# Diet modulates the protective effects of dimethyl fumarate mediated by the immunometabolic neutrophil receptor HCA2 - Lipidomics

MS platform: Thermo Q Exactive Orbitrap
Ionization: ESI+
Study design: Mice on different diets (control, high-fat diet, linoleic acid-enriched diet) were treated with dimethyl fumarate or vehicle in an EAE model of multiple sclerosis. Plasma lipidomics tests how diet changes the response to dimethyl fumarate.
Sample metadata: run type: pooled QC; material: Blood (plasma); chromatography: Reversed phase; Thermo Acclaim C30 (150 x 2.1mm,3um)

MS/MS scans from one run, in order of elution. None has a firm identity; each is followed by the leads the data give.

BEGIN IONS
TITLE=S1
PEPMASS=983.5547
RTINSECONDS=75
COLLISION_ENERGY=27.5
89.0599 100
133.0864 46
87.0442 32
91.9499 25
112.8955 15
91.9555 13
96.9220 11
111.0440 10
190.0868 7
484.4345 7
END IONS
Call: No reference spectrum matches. No confident formula.

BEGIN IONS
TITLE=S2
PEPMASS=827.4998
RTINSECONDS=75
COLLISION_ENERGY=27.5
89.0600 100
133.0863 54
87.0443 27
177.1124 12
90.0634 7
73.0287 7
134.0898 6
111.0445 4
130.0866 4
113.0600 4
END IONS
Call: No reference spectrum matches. No confident formula.

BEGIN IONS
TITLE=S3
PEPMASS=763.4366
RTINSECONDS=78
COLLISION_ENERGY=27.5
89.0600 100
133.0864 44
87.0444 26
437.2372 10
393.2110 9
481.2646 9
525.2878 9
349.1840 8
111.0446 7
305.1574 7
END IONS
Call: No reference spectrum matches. No confident formula.

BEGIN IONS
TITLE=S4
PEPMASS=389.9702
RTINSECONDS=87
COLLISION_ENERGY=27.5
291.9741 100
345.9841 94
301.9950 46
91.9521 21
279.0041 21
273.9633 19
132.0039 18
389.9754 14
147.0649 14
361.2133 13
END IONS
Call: Likely inorganic or metal-containing ion.

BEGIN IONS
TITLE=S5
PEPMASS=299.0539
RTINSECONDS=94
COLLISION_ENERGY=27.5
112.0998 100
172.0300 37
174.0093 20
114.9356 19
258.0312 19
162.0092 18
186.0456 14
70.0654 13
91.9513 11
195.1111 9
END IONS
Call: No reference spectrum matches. No confident formula.

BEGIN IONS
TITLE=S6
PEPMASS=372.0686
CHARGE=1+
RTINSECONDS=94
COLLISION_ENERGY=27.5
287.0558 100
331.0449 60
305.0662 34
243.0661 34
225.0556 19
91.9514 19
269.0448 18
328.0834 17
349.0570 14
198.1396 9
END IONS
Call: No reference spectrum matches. Candidate ion formulas, none certain: C16H15NNaO8+ (score 0.39, explains 69%).

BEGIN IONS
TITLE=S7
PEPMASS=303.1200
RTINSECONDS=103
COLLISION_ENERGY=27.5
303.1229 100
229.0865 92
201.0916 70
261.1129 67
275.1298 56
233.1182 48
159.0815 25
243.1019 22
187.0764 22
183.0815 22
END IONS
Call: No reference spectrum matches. No confident formula.

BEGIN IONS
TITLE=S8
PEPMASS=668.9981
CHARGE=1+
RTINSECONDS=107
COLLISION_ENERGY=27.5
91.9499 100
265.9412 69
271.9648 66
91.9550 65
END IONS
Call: Likely inorganic or metal-containing ion.
